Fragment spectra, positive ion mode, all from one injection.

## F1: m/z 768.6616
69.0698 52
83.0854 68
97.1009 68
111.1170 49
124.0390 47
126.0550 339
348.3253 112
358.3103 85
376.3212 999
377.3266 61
Best ion formula, uncertain: C48H86N3O4+. tR 23.2 min.
Peak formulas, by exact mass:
- 69.0698 C5H9+
- 83.0854 C6H11+
- 97.1009 C7H13+
- 111.1170 C8H15+
- 124.0390 C6H6NO2+
- 126.0550 C6H8NO2+
- 348.3253 C23H42NO+
- 358.3103 C24H40NO+
- 376.3212 C24H42NO2+

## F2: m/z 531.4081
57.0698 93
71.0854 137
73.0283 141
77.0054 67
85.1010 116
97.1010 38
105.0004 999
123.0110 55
[M+H]+ of C30H58O5S; probably CCCCCCCCCCCCOC(=O)CCSCCC(=O)OCCCCCCC(O)CCCCC or a near isomer. Class: Carboxylic acids and derivatives. tR 23.2 min.
Chance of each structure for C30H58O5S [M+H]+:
- Didodecyl 3,3'-sulphinylbispropionate, CCCCCCCCCCCCOC(=O)CC[S+]([O-])CCC(=O)OCCCCCCCCCCCC (0.30)
- CCCCCCCCCCCCOC(=O)CCSCCC(=O)OCCCCCCC(O)CCCCC (0.05)
- CCCCCCCCCCCCOC(=O)CCSCC(O)C(=O)OCCCCCCCCCCCC (0.04)
- CC(C)CCCCCCCCCOC(=O)CC[S+]([O-])CCC(=O)OCCCCCCCCCC(C)C (in silico) (0.03)
- CCCCCCCCCCCCOC(=O)CCSCCC(=O)OCCCCCCCCCCCCO (in silico) (0.03)
- none of these (0.55)
Peak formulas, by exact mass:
- 57.0698 C4H9+
- 71.0854 C5H11+
- 73.0283 C3H5O2+
- 77.0054 C2H5OS+
- 85.1010 C6H13+
- 105.0004 C3H5O2S+
- 123.0110 C3H7O3S+

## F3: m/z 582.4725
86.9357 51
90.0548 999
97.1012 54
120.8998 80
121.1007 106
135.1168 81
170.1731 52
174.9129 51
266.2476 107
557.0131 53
Best ion formula, uncertain: C34H64NO6+. tR 23.3 min.
Peak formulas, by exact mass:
- 90.0548 C3H8NO2+
- 97.1012 C7H13+
- 121.1007 C9H13+
- 135.1168 C10H15+
- 266.2476 C17H32NO+

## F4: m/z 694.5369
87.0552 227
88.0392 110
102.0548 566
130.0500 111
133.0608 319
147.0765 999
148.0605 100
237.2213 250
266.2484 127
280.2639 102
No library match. No formula scored well. Small ions: 148.0605 C5H10NO4+, 147.0765 C5H11N2O3+, 130.0500 C5H8NO3+, 102.0548 C4H8NO2+, 88.0392 C3H6NO2+, 87.0552 C3H7N2O+. tR 23.3 min.

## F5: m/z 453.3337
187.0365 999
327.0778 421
Ion C28H46NaO3+, likely [M+Na]+ of C28H46O3; structure open. This ion alone may not settle the call. tR 23.4 min.
Peak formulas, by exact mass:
- 187.0365 C9H8NaO3+

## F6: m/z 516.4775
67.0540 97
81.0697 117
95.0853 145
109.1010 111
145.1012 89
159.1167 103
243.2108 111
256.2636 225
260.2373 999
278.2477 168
Likely the lipid Cer 34:3;O2 (C34H63NO3, [M+H-H2O]+). tR 23.5 min.
Peak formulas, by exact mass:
- 67.0540 C5H7+
- 81.0697 C6H9+
- 95.0853 C7H11+
- 109.1010 C8H13+
- 145.1012 C11H13+
- 159.1167 C12H15+
- 243.2108 C18H27+
- 256.2636 C16H34NO+
- 260.2373 C18H30N+
- 278.2477 C18H32NO+

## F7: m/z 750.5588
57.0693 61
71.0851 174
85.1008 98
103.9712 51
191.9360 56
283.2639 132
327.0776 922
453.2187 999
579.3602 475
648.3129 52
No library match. No formula scored well. Small ions: 85.1008 C6H13+, 71.0851 C5H11+, 57.0693 C4H9+. tR 23.6 min.

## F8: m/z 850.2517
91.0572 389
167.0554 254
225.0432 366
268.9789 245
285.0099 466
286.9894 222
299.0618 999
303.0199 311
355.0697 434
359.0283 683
Reads as siloxane background ion. tR 23.6 min.

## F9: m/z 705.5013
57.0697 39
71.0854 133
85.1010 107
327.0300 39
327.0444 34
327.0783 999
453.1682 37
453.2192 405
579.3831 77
Best ion formula, uncertain: C45H70O4P+. Class: Organic phosphoric acids and derivatives. tR 23.7 min.
Chance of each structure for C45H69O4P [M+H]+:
- tris(2-nonylphenyl) phosphate, CCCCCCCCCc1ccccc1OP(=O)(Oc1ccccc1CCCCCCCCC)Oc1ccccc1CCCCCCCCC (0.09)
- tris[2-(7-methyloctyl)phenyl] phosphate, CC(C)CCCCCCc1ccccc1OP(=O)(Oc1ccccc1CCCCCCC(C)C)Oc1ccccc1CCCCCCC(C)C (0.07)
- tris(4-nonylphenyl) phosphate, CCCCCCCCCc1ccc(OP(=O)(Oc2ccc(CCCCCCCCC)cc2)Oc2ccc(CCCCCCCCC)cc2)cc1 (0.07)
- CCCCCCC(C)(C)c1ccc(OP(=O)(Oc2ccc(C(C)(C)CCCCCC)cc2)Oc2ccc(C(C)(C)CCCCCC)cc2)cc1 (in silico) (0.04)
- none of these (0.73)
Peak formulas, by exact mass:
- 71.0854 C5H11+
- 85.1010 C6H13+
- 327.0783 C18H16O4P+
- 453.2192 C27H34O4P+

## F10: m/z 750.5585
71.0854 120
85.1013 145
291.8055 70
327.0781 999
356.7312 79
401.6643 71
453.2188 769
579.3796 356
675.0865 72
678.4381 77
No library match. No formula scored well. Small ions: 85.1013 C6H13+, 71.0854 C5H11+. tR 23.9 min.

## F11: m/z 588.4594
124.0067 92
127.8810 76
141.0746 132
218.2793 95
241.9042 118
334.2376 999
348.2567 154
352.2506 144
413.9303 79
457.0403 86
[M+Na]+ of C34H63NO5; a weak lead is CCCCCC=CCCCCCCCC(=O)OC(CCCCCCCC)CCCCCCCC(=O)NCC(=O)O or something close to it. Class: Carboxylic acids and derivatives. This scan alone may not settle the call. tR 24.0 min.
Chance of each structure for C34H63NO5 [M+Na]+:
- CC(C)CCCCCCCC=CCCC(=O)OC(CCCCCCCCCCCC(C)C)CC(=O)NCC(=O)O (0.17)
- CCCCCC=CCCCCCCCC(=O)OC(CCCCCCCC)CCCCCCCC(=O)NCC(=O)O (0.16)
- CCCCCC=CCCCCCCCC(=O)OC(CCCCCCCCC)CCCCCCC(=O)NCC(=O)O (in silico) (0.03)
- none of these (0.64)
Peak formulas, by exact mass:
- 334.2376 C20H32NO3+

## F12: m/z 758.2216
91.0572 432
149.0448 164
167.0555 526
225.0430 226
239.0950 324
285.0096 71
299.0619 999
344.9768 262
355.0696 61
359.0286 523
Reads as siloxane background ion. tR 24.1 min.

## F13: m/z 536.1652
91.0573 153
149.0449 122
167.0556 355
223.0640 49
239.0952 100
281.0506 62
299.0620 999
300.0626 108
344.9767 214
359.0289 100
Reads as siloxane background ion. tR 24.1 min.

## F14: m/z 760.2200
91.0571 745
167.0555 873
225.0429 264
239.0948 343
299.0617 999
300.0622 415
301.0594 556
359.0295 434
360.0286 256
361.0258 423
Reads as siloxane background ion. tR 24.2 min.

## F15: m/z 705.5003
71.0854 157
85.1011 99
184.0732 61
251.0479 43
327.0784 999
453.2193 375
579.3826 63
Best ion formula, uncertain: C45H70O4P+. Class: Organic phosphoric acids and derivatives. tR 24.2 min.
Chance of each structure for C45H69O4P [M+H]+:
- tris(2-nonylphenyl) phosphate, CCCCCCCCCc1ccccc1OP(=O)(Oc1ccccc1CCCCCCCCC)Oc1ccccc1CCCCCCCCC (0.09)
- tris[2-(7-methyloctyl)phenyl] phosphate, CC(C)CCCCCCc1ccccc1OP(=O)(Oc1ccccc1CCCCCCC(C)C)Oc1ccccc1CCCCCCC(C)C (0.07)
- tris(4-nonylphenyl) phosphate, CCCCCCCCCc1ccc(OP(=O)(Oc2ccc(CCCCCCCCC)cc2)Oc2ccc(CCCCCCCCC)cc2)cc1 (0.07)
- CCCCCCC(C)(C)c1ccc(OP(=O)(Oc2ccc(C(C)(C)CCCCCC)cc2)Oc2ccc(C(C)(C)CCCCCC)cc2)cc1 (in silico) (0.04)
- none of these (0.73)
Peak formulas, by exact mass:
- 71.0854 C5H11+
- 85.1011 C6H13+
- 327.0784 C18H16O4P+
- 453.2193 C27H34O4P+

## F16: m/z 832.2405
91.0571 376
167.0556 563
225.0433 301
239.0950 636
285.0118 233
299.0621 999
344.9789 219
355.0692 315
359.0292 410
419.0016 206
Reads as siloxane background ion. tR 24.3 min.

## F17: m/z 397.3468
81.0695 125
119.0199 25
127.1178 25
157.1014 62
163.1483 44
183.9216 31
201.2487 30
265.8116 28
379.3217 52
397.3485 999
Best ion formula, uncertain: C28H45O+. Class: Steroids and steroid derivatives. tR 24.3 min.
Chance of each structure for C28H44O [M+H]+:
- CC(C)CCCC(C)C1CCC2C3CC45C=CC(=O)C4CCC5(C)C3CCC12C (0.28)
- C#CC(CC)CCC(C)C1CCC2C3CC=C4CC(O)CCC4(C)C3CCC12C (0.07)
- CC1=C2CCC3C(CCC4C5C(C(C)C)CCC5(C)CCC43C)C2(C)CCC1=O (0.05)
- none of these (0.60)
Peak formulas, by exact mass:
- 81.0695 C6H9+
- 157.1014 C12H13+
- 163.1483 C12H19+
- 397.3485 C28H45O+ (precursor)

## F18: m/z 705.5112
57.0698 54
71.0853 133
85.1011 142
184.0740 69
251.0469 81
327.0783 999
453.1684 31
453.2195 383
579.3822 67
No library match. No formula scored well. Small ions: 85.1011 C6H13+, 71.0853 C5H11+, 57.0698 C4H9+. tR 24.4 min.

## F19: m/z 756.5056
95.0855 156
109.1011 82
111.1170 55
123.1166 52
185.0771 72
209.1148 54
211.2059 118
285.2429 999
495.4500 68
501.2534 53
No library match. No formula scored well. Small ions: 123.1166 C9H15+, 111.1170 C8H15+, 109.1011 C8H13+, 95.0855 C7H11+. tR 24.4 min.

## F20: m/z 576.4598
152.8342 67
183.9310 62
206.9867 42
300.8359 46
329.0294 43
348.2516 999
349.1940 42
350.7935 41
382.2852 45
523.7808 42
[M+Na]+ of C33H63NO5; probably NAGly 15:0/16:0, CCCCCCCCCCCCCCC(=O)OC(CCCCCCCC)CCCCCCC(=O)NCC(=O)O or a near isomer. Class: Carboxylic acids and derivatives. This scan alone may not settle the call. tR 24.5 min.
Chance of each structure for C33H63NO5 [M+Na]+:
- Topostin B-553, CCCCCCCCCCCCCC(CC(=O)NCC(=O)O)OC(=O)CCCCCCCCCCCC(C)C (0.24)
- NAGly 15:0/16:0, CCCCCCCCCCCCCCC(=O)OC(CCCCCCCC)CCCCCCC(=O)NCC(=O)O (0.21)
- CC(C)CCCCCCCCCCCC(=O)OC(CCCCCCCCCCC(C)C)CC(=O)NCC(=O)O (0.06)
- CC(C)CCCCCCCCCCCC(CC(=O)NCC(=O)O)OC(=O)CCCCCCCCCCC(C)C (0.04)
- none of these (0.45)
Peak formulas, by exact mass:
- 348.2516 C19H35NNaO3+

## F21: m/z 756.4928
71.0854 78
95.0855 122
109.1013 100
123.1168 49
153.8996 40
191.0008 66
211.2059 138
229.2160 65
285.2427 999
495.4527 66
Likely the lipid SQDG 28:0 (C37H70O12S, [M+NH4]+). tR 24.6 min.
Peak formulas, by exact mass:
- 71.0854 C5H11+
- 95.0855 C7H11+
- 109.1013 C8H13+
- 123.1168 C9H15+
- 191.0008 C6H7O5S+
- 211.2059 C14H27O+
- 229.2160 C14H29O2+
- 285.2427 C17H33O3+

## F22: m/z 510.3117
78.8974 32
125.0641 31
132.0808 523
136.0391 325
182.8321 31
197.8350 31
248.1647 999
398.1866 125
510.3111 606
Likely Cyasorb, CCCCCCCCOc1ccc(-c2nc(-c3ccc(C)cc3C)nc(-c3ccc(C)cc3C)n2)c(O)c1 (C33H39N3O2, [M+H]+). Class: Phenol ethers. tR 24.6 min.
Chance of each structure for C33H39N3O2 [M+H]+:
- Cyasorb, CCCCCCCCOc1ccc(-c2nc(-c3ccc(C)cc3C)nc(-c3ccc(C)cc3C)n2)c(O)c1 (0.82)
- CCCCC(CC)COc1ccc(-c2nc(-c3ccc(C)cc3C)nc(-c3ccc(C)cc3C)n2)c(O)c1 (0.03)
- none of these (0.15)
Peak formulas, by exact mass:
- 132.0808 C9H10N+
- 136.0391 C7H6NO2+
- 248.1647 C15H22NO2+
- 398.1866 C25H24N3O2+ (loss of C8H16)
- 510.3111 C33H40N3O2+ (precursor)

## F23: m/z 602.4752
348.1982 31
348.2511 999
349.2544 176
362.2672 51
[M+Na]+ of C35H65NO5; a weak lead is COC(=O)CNC(=O)CC(CCCCCCCCCCCC(C)C)OC(=O)CCC=CCCCCCCCC(C)C or something close to it. Class: Carboxylic acids and derivatives. tR 24.8 min.
Chance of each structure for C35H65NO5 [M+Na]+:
- 2-[9-[(Z)-hexadec-9-enoyl]oxyheptadecanoylamino]acetic acid, CCCCCCC=CCCCCCCCC(=O)OC(CCCCCCCC)CCCCCCCC(=O)NCC(=O)O (0.18)
- COC(=O)CNC(=O)CC(CCCCCCCCCCCC(C)C)OC(=O)CCC=CCCCCCCCC(C)C (0.07)
- CC(C)CCCCCCCCC=CCCC(=O)OC(CCCCCCCCCCCC(C)C)CC(=O)NCC(=O)O (in silico) (0.04)
- none of these (0.71)
Peak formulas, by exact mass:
- 348.2511 C19H35NNaO3+
- 362.2672 C20H37NNaO3+

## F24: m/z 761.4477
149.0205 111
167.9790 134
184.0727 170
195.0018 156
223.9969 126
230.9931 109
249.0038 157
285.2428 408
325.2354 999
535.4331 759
Ion C37H70NaO12S+, likely [M+Na]+ of C37H70O12S; structure open. Class: Glycerolipids. tR 24.8 min.
Peak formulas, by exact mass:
- 149.0205 C6H6NaO3+
- 184.0727 C9H12O4+•
- 285.2428 C17H33O3+
- 325.2354 C17H34NaO4+
- 535.4331 C31H60NaO5+

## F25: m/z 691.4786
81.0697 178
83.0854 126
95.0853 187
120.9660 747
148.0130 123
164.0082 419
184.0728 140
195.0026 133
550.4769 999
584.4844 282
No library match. No formula scored well. Small ions: 95.0853 C7H11+, 83.0854 C6H11+, 81.0697 C6H9+. tR 24.9 min.

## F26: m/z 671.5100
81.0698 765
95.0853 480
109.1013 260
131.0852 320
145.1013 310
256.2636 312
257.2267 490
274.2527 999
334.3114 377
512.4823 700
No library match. Candidate ion formulas, none certain: C39H67N4O5+ (score 0.10, explains 96%). Small ions: 145.1013 C11H13+, 131.0852 C10H11+, 109.1013 C8H13+, 95.0853 C7H11+, 81.0698 C6H9+. tR 24.9 min.

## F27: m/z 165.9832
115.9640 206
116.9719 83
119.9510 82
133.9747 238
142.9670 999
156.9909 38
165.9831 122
Reads as inorganic or metal-containing ion. tR 24.9 min.

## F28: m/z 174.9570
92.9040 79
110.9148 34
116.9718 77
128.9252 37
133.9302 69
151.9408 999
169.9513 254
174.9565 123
Reads as inorganic or metal-containing ion. tR 24.9 min.

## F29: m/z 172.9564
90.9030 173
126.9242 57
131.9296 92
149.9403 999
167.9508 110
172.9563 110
Reads as inorganic or metal-containing ion. tR 25.0 min.

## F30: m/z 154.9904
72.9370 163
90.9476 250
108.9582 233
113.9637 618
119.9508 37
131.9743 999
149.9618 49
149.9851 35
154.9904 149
Reads as inorganic or metal-containing ion. tR 25.0 min.

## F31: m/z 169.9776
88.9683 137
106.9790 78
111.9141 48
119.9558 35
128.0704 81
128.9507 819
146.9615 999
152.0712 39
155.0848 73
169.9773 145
Reads as inorganic or metal-containing ion. tR 25.0 min.

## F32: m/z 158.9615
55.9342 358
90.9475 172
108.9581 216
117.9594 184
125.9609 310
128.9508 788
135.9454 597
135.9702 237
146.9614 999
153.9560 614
Reads as inorganic or metal-containing ion. tR 25.0 min.

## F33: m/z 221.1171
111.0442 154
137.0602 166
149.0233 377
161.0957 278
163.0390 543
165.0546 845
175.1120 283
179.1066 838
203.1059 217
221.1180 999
Composition C13H17O3+; not identified further. This scan alone may not settle the call. tR 25.3 min.
Peak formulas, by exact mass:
- 111.0442 C6H7O2+ (loss of C7H10O)
- 137.0602 C8H9O2+ (loss of C5H8O)
- 149.0233 C8H5O3+ (loss of C5H12)
- 161.0957 C11H13O+ (loss of C2H4O2)
- 163.0390 C9H7O3+ (loss of C4H10)
- 165.0546 C9H9O3+ (loss of C4H8)
- 175.1120 C12H15O+ (loss of CH2O2)
- 179.1066 C11H15O2+ (loss of C2H2O)
- 203.1059 C13H15O2+ (loss of H2O)
- 221.1180 C13H17O3+ (precursor)

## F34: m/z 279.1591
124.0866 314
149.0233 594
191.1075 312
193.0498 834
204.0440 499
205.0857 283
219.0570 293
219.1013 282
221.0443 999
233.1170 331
Best ion formula, uncertain: C16H23O4+. tR 25.4 min.
Peak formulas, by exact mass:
- 149.0233 C8H5O3+ (loss of C8H18O)
- 191.1075 C12H15O2+ (loss of C4H8O2)
- 193.0498 C10H9O4+ (loss of C6H14)
- 205.0857 C12H13O3+ (loss of C4H10O)
- 219.1013 C13H15O3+ (loss of C3H8O)
- 233.1170 C14H17O3+ (loss of C2H6O)

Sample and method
Source given for the study: environmental samples
MS platform: Q Exactive
Preparation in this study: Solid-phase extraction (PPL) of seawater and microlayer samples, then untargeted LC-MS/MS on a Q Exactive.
Extract: solid-phase extraction (PPL)
Setting: seaspray mesocosm
Material: total organic matter
Study: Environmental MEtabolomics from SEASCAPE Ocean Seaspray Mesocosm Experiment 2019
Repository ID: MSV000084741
